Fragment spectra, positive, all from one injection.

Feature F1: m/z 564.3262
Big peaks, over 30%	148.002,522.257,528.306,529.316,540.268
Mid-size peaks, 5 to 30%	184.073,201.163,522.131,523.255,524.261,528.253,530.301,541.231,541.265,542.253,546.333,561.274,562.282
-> Ion C29H51NNaO6S+, likely [M+Na]+ of C29H51NO6S; structure open. Class: Steroids and steroid derivatives. A better scan would help confirm this. (p = 0.85). Retention 5.4 min.
Peak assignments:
m/z 184.073 C10H11NNaO+
Chance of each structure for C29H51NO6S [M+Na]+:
3alpha,7alpha-dihydroxy-5beta-cholestan-26-oyl taurine, CC(CCCC(C)C1CCC2C3C(O)CC4CC(O)CCC4(C)C3CCC12C)C(=O)NCCS(=O)(=O)O 10%
CC(CCCCCC(=O)NCCS(=O)(=O)O)C1CCC2C3CCC4CC(O)CCC4(C)C3CC(O)C12C (in silico) 7%
not listed 83%

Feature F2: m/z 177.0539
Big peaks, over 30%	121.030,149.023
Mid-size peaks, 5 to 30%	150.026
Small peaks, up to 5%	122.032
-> [M+H-H2O]+ of C10H10O4; best candidate, uncertain: Monoethyl phthalate, CCOC(=O)c1ccccc1C(=O)O. Class: Benzene and substituted derivatives. (p = 0.60). Retention 4.9 min.
Peak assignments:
m/z 149.023 C8H5O3+ (loss of C2H4)
m/z 121.030 C7H5O2+ (loss of C3H4O)
Chance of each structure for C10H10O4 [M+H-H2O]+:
Monoethyl phthalate, CCOC(=O)c1ccccc1C(=O)O 60%
not listed 40%

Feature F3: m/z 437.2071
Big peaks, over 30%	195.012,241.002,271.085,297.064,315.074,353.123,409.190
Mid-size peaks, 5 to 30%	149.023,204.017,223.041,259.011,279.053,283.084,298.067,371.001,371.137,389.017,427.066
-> Tentative formulas, best first: C25H29N2O5+ (64% of fragment height). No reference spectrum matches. Retention 6.4 min.

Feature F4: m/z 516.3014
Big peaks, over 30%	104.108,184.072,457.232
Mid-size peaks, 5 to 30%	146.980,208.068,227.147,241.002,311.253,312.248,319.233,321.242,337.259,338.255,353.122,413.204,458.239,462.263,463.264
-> Precursor loses C3H9N to 457.232. By mass alone: 104.108 C5H14NO+. Commonly read as 104.108 (choline), though other structures fit. No formula scored well. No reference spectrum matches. Retention 5.6 min.

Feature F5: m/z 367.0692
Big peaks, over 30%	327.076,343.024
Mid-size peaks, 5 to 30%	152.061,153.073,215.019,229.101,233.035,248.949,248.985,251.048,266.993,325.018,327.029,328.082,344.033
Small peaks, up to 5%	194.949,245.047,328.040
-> Reads as metal adduct ion. (p = 0.56). Retention 6.0 min.

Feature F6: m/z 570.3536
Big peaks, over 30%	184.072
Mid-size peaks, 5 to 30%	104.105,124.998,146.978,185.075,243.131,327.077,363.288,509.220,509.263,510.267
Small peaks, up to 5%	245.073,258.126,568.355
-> Probably LPC 22:5, C30H52NO7P, as [M+H]+. (p = 0.83). Retention 6.0 min.
Peak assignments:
m/z 363.288 C23H39O3+
m/z 184.072 C5H15NO4P+
m/z 124.998 C2H6O4P+
m/z 104.105 C5H14NO+

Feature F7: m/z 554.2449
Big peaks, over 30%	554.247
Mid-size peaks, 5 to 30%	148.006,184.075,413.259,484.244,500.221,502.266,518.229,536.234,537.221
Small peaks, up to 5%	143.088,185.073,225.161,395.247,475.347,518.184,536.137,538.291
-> Precursor loses NH3 to 537.221, H2O to 536.234. No formula scored well. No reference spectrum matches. Retention 4.5 min.

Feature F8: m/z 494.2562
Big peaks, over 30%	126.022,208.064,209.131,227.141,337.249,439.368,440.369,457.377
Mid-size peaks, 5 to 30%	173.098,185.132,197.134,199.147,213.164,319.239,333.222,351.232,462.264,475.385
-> Best ion formula, uncertain: C26H40NO6S+. (p = 0.60). Retention 4.2 min.
Peak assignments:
m/z 337.249 C24H33O+ (loss of C2H7NO5S)
m/z 319.239 C24H31+ (loss of C2H9NO6S)
m/z 227.141 C16H19O+
m/z 213.164 C16H21+
m/z 209.131 C16H17+
m/z 208.064 C7H14NO4S+
m/z 199.147 C15H19+
m/z 185.132 C14H17+
m/z 173.098 C9H17OS+
m/z 126.022 C2H8NO3S+

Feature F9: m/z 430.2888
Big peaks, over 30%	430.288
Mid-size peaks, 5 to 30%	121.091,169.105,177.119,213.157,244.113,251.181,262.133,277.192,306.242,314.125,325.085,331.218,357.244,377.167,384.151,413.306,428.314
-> Best ion formula, uncertain: C24H41NNaO4+. Another ion of the same compound would help confirm this. Retention 4.6 min.

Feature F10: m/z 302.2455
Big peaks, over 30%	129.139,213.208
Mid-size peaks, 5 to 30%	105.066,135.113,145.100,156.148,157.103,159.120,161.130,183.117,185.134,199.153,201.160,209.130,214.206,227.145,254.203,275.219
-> By mass alone: 129.139 C7H17N2+. No formula scored well. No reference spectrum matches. Retention 3.9 min.

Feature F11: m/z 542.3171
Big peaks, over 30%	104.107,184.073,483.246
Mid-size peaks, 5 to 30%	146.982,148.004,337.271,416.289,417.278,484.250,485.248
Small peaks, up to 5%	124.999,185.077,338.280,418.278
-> Best ion formula, uncertain: C28H49NO7P+. A better scan would help confirm this. (p = 0.72). Retention 5.7 min.
Peak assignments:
m/z 483.246 C25H40O7P+ (loss of C3H9N)
m/z 417.278 C22H42O5P+ (loss of C6H7NO2)
m/z 416.289 C22H43NO4P+ (loss of C6H6O3)
m/z 338.280 C17H41NO3P+
m/z 337.271 C21H37O3+
m/z 184.073 C5H15NO4P+
m/z 124.999 C2H6O4P+
m/z 104.107 C5H14NO+

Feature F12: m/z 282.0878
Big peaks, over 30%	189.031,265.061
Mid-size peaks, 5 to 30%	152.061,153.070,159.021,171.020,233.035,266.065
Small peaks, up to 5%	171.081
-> Precursor loses NH3 to 265.061. Tentative formulas, best first: C15H12N3O3+ (81% of fragment height). If right, neutral C15H11N3O3, [M+H]+. If C15H12N3O3+: assigned ions: 265.061 C15H9N2O3+, 153.070 C12H9+. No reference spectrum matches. Retention 5.0 min.

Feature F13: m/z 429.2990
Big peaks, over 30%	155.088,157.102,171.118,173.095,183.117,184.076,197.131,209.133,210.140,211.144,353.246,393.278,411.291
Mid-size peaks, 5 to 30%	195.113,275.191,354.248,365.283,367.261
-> Precursor loses H2O to 411.291, 2 H2O to 393.278, CH2O2 + H2O to 365.283. No formula scored well. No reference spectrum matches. Retention 6.0 min.

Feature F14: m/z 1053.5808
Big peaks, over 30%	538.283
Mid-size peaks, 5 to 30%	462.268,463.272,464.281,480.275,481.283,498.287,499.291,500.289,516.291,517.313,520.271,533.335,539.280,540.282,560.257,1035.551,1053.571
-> Ion formula C52H90N2NaO14S2+; adduct and structure open. Much of the strong signal is not assigned to this ion. Retention 4.3 min.

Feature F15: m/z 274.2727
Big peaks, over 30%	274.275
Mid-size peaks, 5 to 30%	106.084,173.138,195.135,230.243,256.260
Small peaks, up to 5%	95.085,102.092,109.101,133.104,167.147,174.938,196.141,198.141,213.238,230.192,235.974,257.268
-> Ion C16H36NO2+, likely [M+H]+ of C16H35NO2; structure open. Retention 4.8 min.

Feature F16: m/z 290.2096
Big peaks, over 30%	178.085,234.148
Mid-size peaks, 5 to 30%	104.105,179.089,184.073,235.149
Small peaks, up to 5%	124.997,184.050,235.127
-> Ion formula C18H28NO2+; adduct and structure open. A better scan would help confirm this. (p = 0.92). Retention 5.7 min.
Peak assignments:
m/z 234.148 C14H20NO2+ (loss of C4H8)
m/z 178.085 C10H12NO2+ (loss of C8H16)
m/z 104.105 C5H14NO+ (loss of C13H14O)

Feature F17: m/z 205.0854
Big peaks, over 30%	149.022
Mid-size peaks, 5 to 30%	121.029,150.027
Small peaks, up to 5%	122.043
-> Ion C12H13O3+, likely [M+H]+ of C12H12O3; structure open. A better scan would help confirm this. (p = 0.85). Retention 6.3 min.
Peak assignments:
m/z 149.022 C8H5O3+ (loss of C4H8)
m/z 121.029 C7H5O2+ (loss of C5H8O)

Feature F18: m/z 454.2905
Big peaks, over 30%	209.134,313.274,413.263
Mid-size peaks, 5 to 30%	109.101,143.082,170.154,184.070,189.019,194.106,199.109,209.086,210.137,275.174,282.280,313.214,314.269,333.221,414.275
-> Best ion formula, uncertain: C21H45NO7P+. Class: Glycerophospholipids. (p = 0.59). Retention 5.9 min.
Peak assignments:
m/z 413.263 C19H42O7P+ (loss of C2H3N)
m/z 333.221 C17H34O4P+ (loss of C4H11NO3)
m/z 314.269 C18H36NO3+ (loss of C3H9O4P)
m/z 313.274 C19H37O3+ (loss of C2H8NO4P)
m/z 313.214 C14H34O5P+ (loss of C7H11NO2)
m/z 282.280 C18H36NO+ (loss of C3H9O6P)
m/z 275.174 C14H28O3P+ (loss of C7H17NO4)
m/z 209.134 C16H17+
m/z 199.109 C7H20O4P+
m/z 170.154 C10H20NO+
m/z 109.101 C8H13+

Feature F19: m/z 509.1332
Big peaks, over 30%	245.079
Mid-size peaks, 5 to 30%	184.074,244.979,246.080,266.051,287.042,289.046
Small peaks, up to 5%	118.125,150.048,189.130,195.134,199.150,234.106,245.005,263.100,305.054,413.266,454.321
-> Tentative formulas, best first: C21H25N4O9S+ (89% of fragment height). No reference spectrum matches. Retention 5.1 min.

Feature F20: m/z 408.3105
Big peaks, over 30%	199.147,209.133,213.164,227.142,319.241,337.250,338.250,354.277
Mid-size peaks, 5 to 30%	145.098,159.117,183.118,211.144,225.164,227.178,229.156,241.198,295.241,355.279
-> Ion C24H42NO4+, likely [M+H]+ of C24H41NO4; structure open. Class: Steroids and steroid derivatives. (p = 0.88). Retention 4.6 min.
Peak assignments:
m/z 354.277 C24H36NO+ (loss of 3 H2O)
m/z 338.250 C23H32NO+ (loss of CH10O3)
m/z 337.250 C24H33O+ (loss of H9NO3)
m/z 319.241 C24H31+ (loss of H11NO4)
m/z 295.241 C22H31+ (loss of C2H11NO4)
m/z 213.164 C16H21+ (loss of C8H21NO4)
m/z 209.133 C16H17+ (loss of C8H25NO4)
m/z 199.147 C15H19+
m/z 183.118 C14H15+
m/z 159.117 C12H15+
Chance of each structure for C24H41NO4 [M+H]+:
CC(CCC(N)=O)C1CCC2C3C(O)CC4CC(O)CCC4(C)C3CC(O)C12C 45%
CC(CCC(=O)O)C1CCC2C3C(O)CC4CC(N)CCC4(C)C3CC(O)C12C 5%
not listed 50%

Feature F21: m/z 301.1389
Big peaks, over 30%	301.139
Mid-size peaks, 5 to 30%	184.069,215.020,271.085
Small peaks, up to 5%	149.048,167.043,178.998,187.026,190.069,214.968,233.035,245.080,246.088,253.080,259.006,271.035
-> Best ion formula, uncertain: C16H22NaO4+. A better scan would help confirm this. Retention 6.3 min.

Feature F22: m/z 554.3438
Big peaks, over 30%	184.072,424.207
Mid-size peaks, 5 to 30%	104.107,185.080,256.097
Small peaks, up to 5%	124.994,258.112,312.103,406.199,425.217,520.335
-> Ion C26H53NO9P+, likely [M+H]+ of C26H52NO9P; structure open. Class: Glycerophospholipids. (p = 0.82). Retention 5.3 min.
Peak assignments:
m/z 424.207 C18H35NO8P+ (loss of C8H18O)
m/z 185.080 C9H13O4+
m/z 184.072 C5H15NO4P+
m/z 104.107 C5H14NO+
Chance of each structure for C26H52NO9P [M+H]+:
CC(=O)OC(COCCCCCCCCCCCCCCCC(=O)O)COP(=O)([O-])OCC[N+](C)(C)C 15%
CCCCCCCCC1OC1CCCCCCCC(=O)OCC(COP(=O)([O-])OCC[N+](C)(C)C)OO (in silico) 6%
not listed 79%

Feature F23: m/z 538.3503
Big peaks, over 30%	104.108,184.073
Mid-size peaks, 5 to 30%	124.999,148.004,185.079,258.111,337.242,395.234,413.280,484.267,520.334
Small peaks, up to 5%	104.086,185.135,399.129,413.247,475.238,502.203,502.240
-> Probably LPC 18:1;O, C26H52NO8P, as [M+H]+. (p = 0.86). Retention 5.1 min.
Peak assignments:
m/z 520.334 C26H51NO7P+ (loss of H2O)
m/z 413.280 C23H42O4P+ (loss of C3H11NO4)
m/z 124.999 C2H6O4P+
m/z 104.108 C5H14NO+

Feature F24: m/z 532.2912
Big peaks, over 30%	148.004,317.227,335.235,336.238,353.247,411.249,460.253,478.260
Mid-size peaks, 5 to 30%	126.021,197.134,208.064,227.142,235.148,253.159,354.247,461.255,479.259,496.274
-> Best ion formula, uncertain: C26H46NO8S+. (p = 0.57). Retention 4.0 min.
Peak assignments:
m/z 496.274 C26H42NO6S+ (loss of 2 H2O)
m/z 478.260 C26H40NO5S+ (loss of 3 H2O)
m/z 460.253 C26H38NO4S+ (loss of H8O4)
m/z 335.235 C24H31O+ (loss of C2H15NO7S)
m/z 235.148 C18H19+
m/z 227.142 C16H19O+
m/z 208.064 C7H14NO4S+
m/z 126.021 C2H8NO3S+

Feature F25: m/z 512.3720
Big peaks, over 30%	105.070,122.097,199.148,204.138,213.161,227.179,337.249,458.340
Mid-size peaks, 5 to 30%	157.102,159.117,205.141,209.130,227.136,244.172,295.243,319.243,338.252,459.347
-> [M+H]+ of C32H49NO4; probably CC(CCC(=O)NCCc1ccccc1)C1CCC2C3C(O)CC4CC(O)CCC4(C)C3CC(O)C12C or a near isomer. Class: Steroids and steroid derivatives. (p = 0.73). Retention 5.6 min.
Peak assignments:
m/z 459.347 C29H47O4+ (loss of C3H3N)
m/z 458.340 C32H44NO+ (loss of 3 H2O)
m/z 337.249 C24H33O+ (loss of C8H17NO3)
m/z 319.243 C24H31+ (loss of C8H19NO4)
m/z 295.243 C22H31+
m/z 227.179 C17H23+
m/z 209.130 C16H17+
m/z 204.138 C13H18NO+
m/z 199.148 C15H19+
m/z 159.117 C12H15+
m/z 157.102 C12H13+
m/z 122.097 C8H12N+
m/z 105.070 C8H9+
Chance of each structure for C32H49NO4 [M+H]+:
CC(CCC(=O)NCCc1ccccc1)C1CCC2C3C(O)CC4CC(O)CCC4(C)C3CC(O)C12C 26%
CC(CCC(=O)N(C)Cc1ccccc1)C1CCC2C3C(O)CC4CC(O)CCC4(C)C3CC(O)C12C 4%
Cc1ccc(NC(=O)CCC(C)C2CCC3C4C(O)CC5CC(O)CCC5(C)C4CC(O)C23C)cc1C 4%
not listed 66%

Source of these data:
Source given for the study: animalia
Mass spectrometer: maXis
Preparation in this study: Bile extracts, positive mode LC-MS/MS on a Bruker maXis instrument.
Method: positive mode LC-MS/MS, maXis
Material: bile
Data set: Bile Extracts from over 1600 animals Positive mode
